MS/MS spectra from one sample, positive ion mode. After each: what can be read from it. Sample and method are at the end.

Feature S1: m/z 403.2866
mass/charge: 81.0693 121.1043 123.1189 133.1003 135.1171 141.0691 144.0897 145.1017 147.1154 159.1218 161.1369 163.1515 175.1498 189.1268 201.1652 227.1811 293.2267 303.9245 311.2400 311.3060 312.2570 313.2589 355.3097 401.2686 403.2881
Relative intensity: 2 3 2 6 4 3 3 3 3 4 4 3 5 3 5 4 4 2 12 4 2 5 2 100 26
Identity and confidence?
Best ion formula, uncertain: C25H39O4+. This scan alone may not settle the call. Elutes at 9.2 min.

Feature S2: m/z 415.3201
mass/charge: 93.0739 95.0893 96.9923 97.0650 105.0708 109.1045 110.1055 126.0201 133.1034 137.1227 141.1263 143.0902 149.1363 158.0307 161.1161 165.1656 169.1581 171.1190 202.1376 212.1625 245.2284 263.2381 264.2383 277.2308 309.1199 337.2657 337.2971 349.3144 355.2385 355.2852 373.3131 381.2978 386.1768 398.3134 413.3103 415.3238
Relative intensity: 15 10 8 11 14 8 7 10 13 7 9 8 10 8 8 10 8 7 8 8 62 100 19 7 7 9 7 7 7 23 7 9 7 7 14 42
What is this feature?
Best ion formula, uncertain: C27H43O3+. This scan alone may not settle the call. Elutes at 9.2 min.
Assigned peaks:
- 96.9923 C4HO3+
- 97.0650 C6H9O+
- 105.0708 C8H9+
- 133.1034 C10H13+
- 141.1263 C9H17O+
- 165.1656 C12H21+
- 169.1581 C11H21O+
- 171.1190 C13H15+
- 245.2284 C18H29+
- 263.2381 C18H31O+
- 349.3144 C23H41O2+
- 373.3131 C25H41O2+
- 415.3238 C27H43O3+ precursor

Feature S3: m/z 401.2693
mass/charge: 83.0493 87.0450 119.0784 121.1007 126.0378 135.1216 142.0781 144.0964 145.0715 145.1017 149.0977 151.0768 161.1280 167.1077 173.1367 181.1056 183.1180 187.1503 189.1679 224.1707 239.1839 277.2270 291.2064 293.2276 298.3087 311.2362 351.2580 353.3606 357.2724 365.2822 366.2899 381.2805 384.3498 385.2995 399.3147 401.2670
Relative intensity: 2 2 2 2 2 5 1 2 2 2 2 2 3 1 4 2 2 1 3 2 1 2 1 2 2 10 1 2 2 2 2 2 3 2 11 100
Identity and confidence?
Best ion formula, uncertain: C23H38NaO4+. This scan alone may not settle the call. Elutes at 9.2 min.

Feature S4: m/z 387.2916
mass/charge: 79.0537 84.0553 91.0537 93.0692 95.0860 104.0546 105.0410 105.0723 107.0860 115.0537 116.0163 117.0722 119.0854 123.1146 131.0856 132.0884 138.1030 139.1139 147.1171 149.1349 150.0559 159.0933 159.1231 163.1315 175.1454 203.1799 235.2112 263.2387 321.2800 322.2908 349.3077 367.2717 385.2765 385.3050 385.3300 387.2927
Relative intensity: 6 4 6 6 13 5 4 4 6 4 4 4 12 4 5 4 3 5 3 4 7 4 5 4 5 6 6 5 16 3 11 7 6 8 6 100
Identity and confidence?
Best ion formula, uncertain: C25H39O3+. Elutes at 9.2 min.

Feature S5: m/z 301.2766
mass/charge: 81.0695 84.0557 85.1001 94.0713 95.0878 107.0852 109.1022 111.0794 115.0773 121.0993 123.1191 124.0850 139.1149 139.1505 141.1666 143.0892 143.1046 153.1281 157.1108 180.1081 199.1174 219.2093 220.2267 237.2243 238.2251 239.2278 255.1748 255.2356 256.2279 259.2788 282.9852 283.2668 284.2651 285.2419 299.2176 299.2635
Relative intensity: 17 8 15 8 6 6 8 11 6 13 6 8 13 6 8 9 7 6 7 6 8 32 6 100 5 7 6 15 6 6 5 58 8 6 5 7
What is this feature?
Best ion formula, uncertain: C18H37O3+. Elutes at 9.3 min.
Assigned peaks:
- 81.0695 C6H9+
- 85.1001 C6H13+
- 95.0878 C7H11+
- 107.0852 C8H11+
- 109.1022 C8H13+
- 111.0794 C7H11O+
- 115.0773 C6H11O2+
- 123.1191 C9H15+
- 139.1505 C10H19+
- 153.1281 C10H17O+
- 219.2093 C16H27+
- 237.2243 C16H29O+
- 255.2356 C16H31O2+
- 283.2668 C18H35O2+
- 285.2419 C17H33O3+
Candidates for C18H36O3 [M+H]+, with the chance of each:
- 0.08 methyl 14-methoxyhexadecanoate, CCC(CCCCCCCCCCCCC(=O)OC)OC
- 0.04 methyl 11-methoxyhexadecanoate, CCCCCC(CCCCCCCCCC(=O)OC)OC
- 0.03 methyl 16-methoxyhexadecanoate, COCCCCCCCCCCCCCCCC(=O)OC
- 0.85 other

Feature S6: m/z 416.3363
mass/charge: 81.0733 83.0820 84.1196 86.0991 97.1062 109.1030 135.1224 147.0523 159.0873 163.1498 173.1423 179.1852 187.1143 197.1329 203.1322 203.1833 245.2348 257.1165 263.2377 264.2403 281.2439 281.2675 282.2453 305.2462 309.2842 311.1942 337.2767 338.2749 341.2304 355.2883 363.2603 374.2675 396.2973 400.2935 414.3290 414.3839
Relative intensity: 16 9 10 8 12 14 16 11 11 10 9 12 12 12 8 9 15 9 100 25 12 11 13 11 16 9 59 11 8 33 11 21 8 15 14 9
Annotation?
By mass alone: 163.1498 C12H19+, 109.1030 C8H13+. Elutes at 9.3 min.

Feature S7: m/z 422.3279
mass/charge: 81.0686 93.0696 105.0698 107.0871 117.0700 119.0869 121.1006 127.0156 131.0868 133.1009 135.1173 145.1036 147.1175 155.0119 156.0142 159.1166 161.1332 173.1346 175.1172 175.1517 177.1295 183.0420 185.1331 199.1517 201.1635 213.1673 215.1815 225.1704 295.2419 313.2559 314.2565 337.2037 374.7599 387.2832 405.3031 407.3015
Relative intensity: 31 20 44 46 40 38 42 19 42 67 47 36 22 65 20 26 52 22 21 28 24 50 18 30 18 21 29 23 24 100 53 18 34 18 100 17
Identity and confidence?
Tentatively the lipid MG 22:5 (C25H40O4, [M+NH4]+). Elutes at 9.3 min.
Assigned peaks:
- 81.0686 C6H9+
- 93.0696 C7H9+
- 105.0698 C8H9+
- 107.0871 C8H11+
- 117.0700 C9H9+
- 119.0869 C9H11+
- 121.1006 C9H13+
- 131.0868 C10H11+
- 133.1009 C10H13+
- 135.1173 C10H15+
- 145.1036 C11H13+
- 147.1175 C11H15+
- 159.1166 C12H15+
- 161.1332 C12H17+
- 173.1346 C13H17+
- 177.1295 C12H17O+
- 185.1331 C14H17+
- 201.1635 C15H21+
- 213.1673 C16H21+
- 215.1815 C16H23+
- 295.2419 C22H31+
- 313.2559 C22H33O+
- 405.3031 C25H41O4+

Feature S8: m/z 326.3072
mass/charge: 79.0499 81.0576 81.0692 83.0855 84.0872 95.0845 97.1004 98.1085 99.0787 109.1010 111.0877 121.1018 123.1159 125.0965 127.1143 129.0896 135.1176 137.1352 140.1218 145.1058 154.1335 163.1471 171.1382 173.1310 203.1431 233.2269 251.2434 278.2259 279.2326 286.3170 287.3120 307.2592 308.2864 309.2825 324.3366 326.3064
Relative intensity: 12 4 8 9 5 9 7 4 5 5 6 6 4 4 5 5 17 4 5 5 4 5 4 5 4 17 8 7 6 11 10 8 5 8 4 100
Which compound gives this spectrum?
Ion formula C20H40NO2+; adduct and structure open. Elutes at 9.3 min.

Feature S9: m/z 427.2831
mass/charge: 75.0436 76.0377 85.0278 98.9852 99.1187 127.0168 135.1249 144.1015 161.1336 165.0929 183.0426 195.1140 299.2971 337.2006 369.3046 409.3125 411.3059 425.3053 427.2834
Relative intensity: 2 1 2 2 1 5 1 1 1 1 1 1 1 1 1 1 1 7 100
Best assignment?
Best ion formula, uncertain: C25H40NaO4+. Another ion of the same compound would help confirm this. Elutes at 9.3 min.
Assigned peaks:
- 75.0436 C3H7O2+
- 99.1187 C7H15+
- 161.1336 C12H17+
- 165.0929 C10H13O2+
- 183.0426 C10H8NaO2+
- 427.2834 C25H40NaO4+ precursor

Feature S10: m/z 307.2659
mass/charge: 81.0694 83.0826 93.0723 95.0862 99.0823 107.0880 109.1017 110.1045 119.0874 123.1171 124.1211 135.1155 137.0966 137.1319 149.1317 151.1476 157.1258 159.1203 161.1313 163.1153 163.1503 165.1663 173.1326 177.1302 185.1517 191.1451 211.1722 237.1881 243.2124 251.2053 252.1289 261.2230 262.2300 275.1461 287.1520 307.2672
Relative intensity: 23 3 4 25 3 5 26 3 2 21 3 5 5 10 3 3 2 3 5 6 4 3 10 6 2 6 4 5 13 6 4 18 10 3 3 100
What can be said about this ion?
C20H35O2+; most likely C20H34O2 as [M+H]+. No structure assigned. Class: Fatty Acyls. Elutes at 9.4 min.
Assigned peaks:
- 81.0694 C6H9+
- 95.0862 C7H11+
- 99.0823 C6H11O+
- 107.0880 C8H11+
- 109.1017 C8H13+
- 119.0874 C9H11+
- 123.1171 C9H15+
- 137.0966 C9H13O+
- 137.1319 C10H17+
- 149.1317 C11H17+
- 151.1476 C11H19+
- 163.1503 C12H19+
- 165.1663 C12H21+
- 177.1302 C12H17O+
- 191.1451 C13H19O+
- 211.1722 C13H23O2+
- 237.1881 C15H25O2+
- 243.2124 C18H27+
- 261.2230 C18H29O+
- 307.2672 C20H35O2+ precursor

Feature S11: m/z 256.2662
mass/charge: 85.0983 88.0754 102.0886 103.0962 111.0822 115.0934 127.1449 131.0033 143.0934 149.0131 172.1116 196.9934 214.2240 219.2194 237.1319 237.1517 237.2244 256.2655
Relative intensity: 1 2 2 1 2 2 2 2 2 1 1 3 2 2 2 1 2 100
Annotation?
Best ion formula, uncertain: C16H34NO+. This scan alone may not settle the call. Elutes at 9.4 min.

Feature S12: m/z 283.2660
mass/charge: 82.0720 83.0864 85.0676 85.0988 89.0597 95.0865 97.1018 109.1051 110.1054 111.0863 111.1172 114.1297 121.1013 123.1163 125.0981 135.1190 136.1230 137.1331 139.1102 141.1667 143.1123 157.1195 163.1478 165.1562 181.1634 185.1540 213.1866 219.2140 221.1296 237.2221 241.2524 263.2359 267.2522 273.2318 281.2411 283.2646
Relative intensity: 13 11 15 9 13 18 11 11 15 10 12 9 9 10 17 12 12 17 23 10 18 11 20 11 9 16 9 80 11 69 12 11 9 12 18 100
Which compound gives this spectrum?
Likely the lipid FA 16:1 ethyl ester (C18H34O2, [M+H]+). Elutes at 9.4 min.
Assigned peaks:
- 83.0864 C6H11+
- 95.0865 C7H11+
- 97.1018 C7H13+
- 111.1172 C8H15+
- 121.1013 C9H13+
- 123.1163 C9H15+
- 125.0981 C8H13O+
- 135.1190 C10H15+
- 137.1331 C10H17+
- 185.1540 C11H21O2+
- 213.1866 C13H25O2+
- 219.2140 C16H27+
- 237.2221 C16H29O+
- 241.2524 C16H33O+
- 283.2646 C18H35O2+ precursor

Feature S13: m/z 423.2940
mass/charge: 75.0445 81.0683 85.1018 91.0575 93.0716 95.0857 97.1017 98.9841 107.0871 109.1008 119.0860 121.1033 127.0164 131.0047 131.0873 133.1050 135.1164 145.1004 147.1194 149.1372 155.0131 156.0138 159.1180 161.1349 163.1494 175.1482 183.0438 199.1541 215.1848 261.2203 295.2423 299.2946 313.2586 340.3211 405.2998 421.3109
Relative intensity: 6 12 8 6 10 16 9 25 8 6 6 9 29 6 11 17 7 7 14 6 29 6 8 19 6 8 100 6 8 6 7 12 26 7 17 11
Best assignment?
Best ion formula, uncertain: C21H44O6P+. This scan alone may not settle the call. Elutes at 9.4 min.
Assigned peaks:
- 75.0445 C3H7O2+
- 85.1018 C6H13+
- 93.0716 C7H9+
- 95.0857 C7H11+
- 97.1017 C7H13+
- 98.9841 H4O4P+
- 107.0871 C8H11+
- 109.1008 C8H13+
- 119.0860 C9H11+
- 121.1033 C9H13+
- 127.0164 C2H8O4P+
- 131.0873 C10H11+
- 135.1164 C10H15+
- 145.1004 C11H13+
- 147.1194 C11H15+
- 159.1180 C12H15+
- 161.1349 C12H17+
- 163.1494 C12H19+
- 175.1482 C13H19+
- 261.2203 C18H29O+
- 295.2423 C15H36O3P+
- 299.2946 C19H39O2+
Candidates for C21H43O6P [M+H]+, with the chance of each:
- 0.15 CCCCCCCCCCCCCCCC1OCC(COP(=O)(OC)OC)O1
- 0.03 2,3-dihydroxypropyl [(Z)-octadec-9-enyl] hydrogen phosphate, CCCCCCCCC=CCCCCCCCCOP(=O)(O)OCC(O)CO
- 0.82 other

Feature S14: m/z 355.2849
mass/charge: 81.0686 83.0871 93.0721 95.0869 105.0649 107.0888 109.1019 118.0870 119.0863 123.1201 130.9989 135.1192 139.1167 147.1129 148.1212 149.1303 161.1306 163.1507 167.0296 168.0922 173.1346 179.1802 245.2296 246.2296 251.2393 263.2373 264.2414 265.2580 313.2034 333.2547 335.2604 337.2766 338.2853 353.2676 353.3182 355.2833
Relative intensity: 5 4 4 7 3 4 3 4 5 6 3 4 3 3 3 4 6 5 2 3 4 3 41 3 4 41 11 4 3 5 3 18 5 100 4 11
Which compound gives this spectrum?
Ion formula C21H39O4+; adduct and structure open. Elutes at 9.4 min.

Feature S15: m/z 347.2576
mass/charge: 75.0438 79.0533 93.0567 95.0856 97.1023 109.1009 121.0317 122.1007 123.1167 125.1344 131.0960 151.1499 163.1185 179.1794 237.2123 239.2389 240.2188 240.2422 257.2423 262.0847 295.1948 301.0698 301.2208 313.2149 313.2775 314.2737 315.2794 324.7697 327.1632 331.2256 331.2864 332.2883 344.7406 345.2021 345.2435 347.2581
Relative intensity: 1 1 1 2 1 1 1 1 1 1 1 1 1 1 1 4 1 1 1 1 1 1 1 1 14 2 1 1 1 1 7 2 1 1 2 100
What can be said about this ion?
By mass alone: 151.1499 C11H19+, 97.1023 C7H13+, 75.0438 C3H7O2+. Elutes at 9.5 min.

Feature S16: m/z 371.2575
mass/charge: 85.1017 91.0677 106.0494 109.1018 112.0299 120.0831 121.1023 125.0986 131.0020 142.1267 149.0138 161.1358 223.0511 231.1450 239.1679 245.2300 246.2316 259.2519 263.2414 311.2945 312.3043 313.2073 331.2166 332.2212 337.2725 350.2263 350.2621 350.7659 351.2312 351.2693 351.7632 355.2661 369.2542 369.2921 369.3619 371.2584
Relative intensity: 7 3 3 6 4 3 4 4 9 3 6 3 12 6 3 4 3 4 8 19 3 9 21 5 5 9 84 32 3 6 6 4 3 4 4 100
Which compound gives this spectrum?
Best ion formula, uncertain: C24H35O3+. May be an in-source fragment. Much of the strong signal is not assigned to this ion. Elutes at 9.6 min.

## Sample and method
Organism: Mus musculus
Acquired on: maXis
Sample metadata: method: reverse phase C18, ESI positive, maXis Impact HD; antibiotics: none; health: NASH, HCC, CD8KO; treatment: high-fat diet; strain: C57Bl/6; extract: ethanol-water (9:1); time: 11 months; genotype: Cd8a knockout; material: feces
Dataset: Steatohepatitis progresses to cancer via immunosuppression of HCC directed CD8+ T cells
